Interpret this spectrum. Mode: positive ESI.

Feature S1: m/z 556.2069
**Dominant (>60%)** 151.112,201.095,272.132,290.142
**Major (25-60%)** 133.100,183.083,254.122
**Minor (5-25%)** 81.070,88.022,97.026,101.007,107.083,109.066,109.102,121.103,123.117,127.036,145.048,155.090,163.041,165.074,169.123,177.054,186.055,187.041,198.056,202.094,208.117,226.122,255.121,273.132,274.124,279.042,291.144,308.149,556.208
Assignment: Small ions: 169.123 C10H17O2+, 151.112 C10H15O+, 123.117 C9H15+, 81.070 C6H9+. RT 2.6 min.

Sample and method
Source given for the study: food metagenome
Acquired on: maXis
Study design: A broad survey of food and beverage samples (plant, animal, fungal, complex foods and drinks) profiled by untargeted LC-MS/MS after a standard ethanol extraction. The design is a reference catalogue of many food types rather than a controlled intervention.
Run details: method: C18 reverse phase UHPLC, ESI positive, Bruker maXis impact HD; food category: food_source_plant; material: Lemon_peel; extract: ethanol-water (19:1); setting: solid material, frozen
Project: GFOP - Food - Beverage - Data set 1
